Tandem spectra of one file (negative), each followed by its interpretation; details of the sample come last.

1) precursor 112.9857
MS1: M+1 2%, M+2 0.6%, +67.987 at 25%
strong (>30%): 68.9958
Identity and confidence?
[M-H]- of C2HF3O2, probably Trifluoroacetic acid, O=C(O)C(F)(F)F. This scan alone may not settle the call. Retention time: 11.5 min. CE 57.
Ranked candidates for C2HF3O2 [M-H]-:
Trifluoroacetic acid, O=C(O)C(F)(F)F (72%)
2,2-difluoro-2-hydroxyacetyl fluoride, O=C(F)C(O)(F)F (3%)
other (25%)
Fragment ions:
m/z 68.9958 CF3- (CO2 lost)

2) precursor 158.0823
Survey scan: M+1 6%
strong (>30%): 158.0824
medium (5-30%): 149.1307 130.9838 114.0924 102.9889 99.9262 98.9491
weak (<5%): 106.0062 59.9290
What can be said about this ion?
Likely formula C7H13NO3 ([M-H]-, ion C7H12NO3-). Retention time: 11.6 min. CE 57.

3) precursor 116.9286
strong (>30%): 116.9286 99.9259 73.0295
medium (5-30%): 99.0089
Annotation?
No confident match or formula. The spectrum may be mixed. Retention time: 11.9 min. CE 57.

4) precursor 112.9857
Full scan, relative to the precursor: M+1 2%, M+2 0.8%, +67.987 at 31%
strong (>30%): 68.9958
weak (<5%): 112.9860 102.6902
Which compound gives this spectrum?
[M-H]- of C2HF3O2, probably Trifluoroacetic acid, O=C(O)C(F)(F)F. This scan alone may not settle the call. Retention time: 11.8 min. CE 57.
Ranked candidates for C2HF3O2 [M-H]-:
Trifluoroacetic acid, O=C(O)C(F)(F)F (72%)
2,2-difluoro-2-hydroxyacetyl fluoride, O=C(F)C(O)(F)F (3%)
other (25%)
Fragment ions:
m/z 112.9860 C2F3O2- precursor
m/z 68.9958 CF3- (CO2 lost)

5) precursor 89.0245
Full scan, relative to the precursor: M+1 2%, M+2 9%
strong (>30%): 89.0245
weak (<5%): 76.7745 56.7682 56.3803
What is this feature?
Ion formula C3H5O3-; adduct and structure open. This scan alone may not settle the call. Retention time: 11.7 min. CE 57.

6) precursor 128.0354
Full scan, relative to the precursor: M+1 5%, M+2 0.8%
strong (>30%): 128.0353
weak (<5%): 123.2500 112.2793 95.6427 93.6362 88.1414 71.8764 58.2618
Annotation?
Best ion formula, uncertain: C5H6NO3-. This scan alone may not settle the call. Retention time: 11.6 min. CE 57.

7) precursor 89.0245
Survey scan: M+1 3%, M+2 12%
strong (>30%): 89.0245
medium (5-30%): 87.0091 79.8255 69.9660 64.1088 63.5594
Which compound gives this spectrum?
Likely formula C3H6O3 ([M-H]-, ion C3H5O3-). Retention time: 11.5 min. CE 57.

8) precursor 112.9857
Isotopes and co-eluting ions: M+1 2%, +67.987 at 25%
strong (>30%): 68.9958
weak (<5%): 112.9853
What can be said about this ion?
[M-H]- of C2HF3O2, probably Trifluoroacetic acid, O=C(O)C(F)(F)F. Class: Carboxylic acids and derivatives. This scan alone may not settle the call. Retention time: 11.9 min. CE 57.
Ranked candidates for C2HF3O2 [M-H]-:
Trifluoroacetic acid, O=C(O)C(F)(F)F (72%)
other (28%)
Fragment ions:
m/z 112.9853 C2F3O2- precursor
m/z 68.9958 CF3- (CO2 lost)

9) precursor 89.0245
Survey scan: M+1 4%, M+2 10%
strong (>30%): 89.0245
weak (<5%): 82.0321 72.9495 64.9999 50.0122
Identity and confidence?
Best ion formula, uncertain: C3H5O3-. This scan alone may not settle the call. Retention time: 11.8 min. CE 57.

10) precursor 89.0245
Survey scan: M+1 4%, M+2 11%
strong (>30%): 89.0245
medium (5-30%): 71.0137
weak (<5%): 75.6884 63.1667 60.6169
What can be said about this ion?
Ion formula C3H5O3-; adduct and structure open. This scan alone may not settle the call. Retention time: 11.9 min. CE 57.

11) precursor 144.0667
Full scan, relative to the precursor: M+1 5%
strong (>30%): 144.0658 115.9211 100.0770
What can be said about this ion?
Best ion formula, uncertain: C6H10NO3-. Retention time: 11.9 min. CE 57.

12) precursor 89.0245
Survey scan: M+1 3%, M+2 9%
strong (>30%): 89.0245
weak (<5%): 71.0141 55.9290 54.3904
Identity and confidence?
Likely formula C3H6O3 ([M-H]-, ion C3H5O3-). Retention time: 11.5 min. CE 57.

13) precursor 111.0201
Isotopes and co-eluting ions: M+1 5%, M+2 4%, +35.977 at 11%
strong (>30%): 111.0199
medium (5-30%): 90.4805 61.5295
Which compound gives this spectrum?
Ion formula C4H3N2O2-; adduct and structure open. This scan alone may not settle the call. Retention time: 11.9 min. CE 57.

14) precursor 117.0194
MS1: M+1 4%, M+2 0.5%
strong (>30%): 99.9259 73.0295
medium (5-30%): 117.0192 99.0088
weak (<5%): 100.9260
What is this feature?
[M-H]- of C4H6O4, probably Succinic acid, O=C(O)CCC(=O)O. Retention time: 11.9 min. CE 57.
Ranked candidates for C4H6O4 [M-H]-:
Succinic acid, O=C(O)CCC(=O)O (75%)
other (25%)
Fragment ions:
m/z 117.0192 C4H5O4- precursor
m/z 99.0088 C4H3O3- (H2O lost)
m/z 73.0295 C3H5O2- (CO2 lost)

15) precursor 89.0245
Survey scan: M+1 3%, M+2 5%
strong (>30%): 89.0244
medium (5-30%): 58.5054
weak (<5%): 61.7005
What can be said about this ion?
Ion formula C3H5O3-; adduct and structure open. This scan alone may not settle the call. Retention time: 11.6 min. CE 57.

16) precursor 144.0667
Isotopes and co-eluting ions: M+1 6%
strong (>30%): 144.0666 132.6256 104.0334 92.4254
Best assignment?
Ion formula C6H10NO3-; adduct and structure open. This scan alone may not settle the call. Retention time: 11.6 min. CE 57.

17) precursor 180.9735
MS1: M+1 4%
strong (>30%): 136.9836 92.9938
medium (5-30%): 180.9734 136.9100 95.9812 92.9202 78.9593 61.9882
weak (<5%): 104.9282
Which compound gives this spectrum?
Reads as inorganic or metal-containing ion. Retention time: 11.8 min. CE 57.

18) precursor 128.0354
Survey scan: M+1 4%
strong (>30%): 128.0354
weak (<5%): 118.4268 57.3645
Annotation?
Ion formula C5H6NO3-; adduct and structure open. This scan alone may not settle the call. Retention time: 11.5 min. CE 57.

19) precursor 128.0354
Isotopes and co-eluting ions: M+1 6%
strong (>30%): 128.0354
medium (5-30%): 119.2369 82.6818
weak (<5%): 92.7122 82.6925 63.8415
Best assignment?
Best ion formula, uncertain: C5H6NO3-. This scan alone may not settle the call. Retention time: 11.4 min. CE 57.

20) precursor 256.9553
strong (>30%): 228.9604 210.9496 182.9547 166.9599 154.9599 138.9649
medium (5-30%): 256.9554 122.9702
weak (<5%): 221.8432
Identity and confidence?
Reads as inorganic or metal-containing ion. Retention time: 11.7 min. CE 57.

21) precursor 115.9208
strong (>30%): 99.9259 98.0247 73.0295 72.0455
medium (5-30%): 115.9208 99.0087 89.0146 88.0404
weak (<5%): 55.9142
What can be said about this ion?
No annotation. The spectrum may be mixed. Retention time: 11.4 min. CE 57.

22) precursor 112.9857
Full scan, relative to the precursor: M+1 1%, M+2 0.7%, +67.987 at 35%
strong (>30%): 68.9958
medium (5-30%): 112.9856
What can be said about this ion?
[M-H]- of C2HF3O2; a weak lead is Trifluoroacetic acid, O=C(O)C(F)(F)F or something close to it. Retention time: 11.6 min. CE 57.
Ranked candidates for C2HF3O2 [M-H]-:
Trifluoroacetic acid, O=C(O)C(F)(F)F (48%)
other (52%)
Fragment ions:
m/z 112.9856 C2F3O2- precursor
m/z 68.9958 CF3- (CO2 lost)

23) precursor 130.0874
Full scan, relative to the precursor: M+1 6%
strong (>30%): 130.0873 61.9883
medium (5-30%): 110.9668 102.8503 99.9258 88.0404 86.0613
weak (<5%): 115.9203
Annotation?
Ion formula C6H12NO2-; adduct and structure open. Retention time: 11.9 min. CE 57.

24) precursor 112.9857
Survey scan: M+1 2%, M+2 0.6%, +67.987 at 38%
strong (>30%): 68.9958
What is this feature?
[M-H]- of C2HF3O2; a weak lead is Trifluoroacetic acid, O=C(O)C(F)(F)F or something close to it. Retention time: 11.7 min. CE 57.
Ranked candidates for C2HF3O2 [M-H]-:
Trifluoroacetic acid, O=C(O)C(F)(F)F (48%)
other (52%)
Fragment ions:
m/z 68.9958 CF3- (CO2 lost)

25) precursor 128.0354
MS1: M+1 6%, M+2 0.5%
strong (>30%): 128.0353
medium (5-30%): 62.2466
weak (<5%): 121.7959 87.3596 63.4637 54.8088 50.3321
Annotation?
Ion formula C5H6NO3-; adduct and structure open. This scan alone may not settle the call. Retention time: 11.8 min. CE 57.

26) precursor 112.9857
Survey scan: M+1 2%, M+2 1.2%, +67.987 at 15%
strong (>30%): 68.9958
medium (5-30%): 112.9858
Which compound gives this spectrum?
Tentatively Trifluoroacetic acid, O=C(O)C(F)(F)F (C2HF3O2, [M-H]-). This scan alone may not settle the call. Retention time: 12.0 min. CE 57.
Ranked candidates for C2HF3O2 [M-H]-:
Trifluoroacetic acid, O=C(O)C(F)(F)F (61%)
2,2-difluoro-2-hydroxyacetyl fluoride, O=C(F)C(O)(F)F (6%)
3,3,4-trifluorodioxetane, FC1OOC1(F)F (4%)
other (29%)
Fragment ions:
m/z 112.9858 C2F3O2- precursor
m/z 68.9958 CF3- (CO2 lost)

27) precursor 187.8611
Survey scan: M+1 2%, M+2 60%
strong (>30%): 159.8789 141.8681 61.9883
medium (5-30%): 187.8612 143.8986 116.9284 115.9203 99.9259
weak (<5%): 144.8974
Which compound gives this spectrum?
Reads as inorganic or metal-containing ion. Retention time: 11.9 min. CE 57.

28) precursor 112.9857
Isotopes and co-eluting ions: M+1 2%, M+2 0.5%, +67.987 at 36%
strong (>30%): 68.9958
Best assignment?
Tentatively Trifluoroacetic acid, O=C(O)C(F)(F)F (C2HF3O2, [M-H]-). Class: Carboxylic acids and derivatives. Retention time: 11.7 min. CE 57.
Ranked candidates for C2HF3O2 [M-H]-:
Trifluoroacetic acid, O=C(O)C(F)(F)F (53%)
2,2-difluoro-2-hydroxyacetyl fluoride, O=C(F)C(O)(F)F (5%)
3,3,4-trifluorodioxetane, FC1OOC1(F)F (4%)
other (38%)
Fragment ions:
m/z 68.9958 CF3- (CO2 lost)

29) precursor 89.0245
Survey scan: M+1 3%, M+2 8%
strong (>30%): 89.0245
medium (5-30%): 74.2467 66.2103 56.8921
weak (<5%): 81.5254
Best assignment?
Best ion formula, uncertain: C3H5O3-. This scan alone may not settle the call. Retention time: 12.0 min. CE 57.

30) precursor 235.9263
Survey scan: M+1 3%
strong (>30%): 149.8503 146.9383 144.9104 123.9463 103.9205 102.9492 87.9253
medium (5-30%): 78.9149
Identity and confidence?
Reads as inorganic or metal-containing ion. Retention time: 11.8 min. CE 57.

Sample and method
Source given for the study: Eggerthella lenta
Instrument: Thermo Q Exactive HF hybrid Orbitrap
Sample metadata: arg group: HR; strain: 2243; chromatography: HILIC; ACQUITY UPLC BEH Amide (150 x 2.1mm,1.7um); sample: HR_2243_TP3i_3; material: Bacterial culture supernatant
Data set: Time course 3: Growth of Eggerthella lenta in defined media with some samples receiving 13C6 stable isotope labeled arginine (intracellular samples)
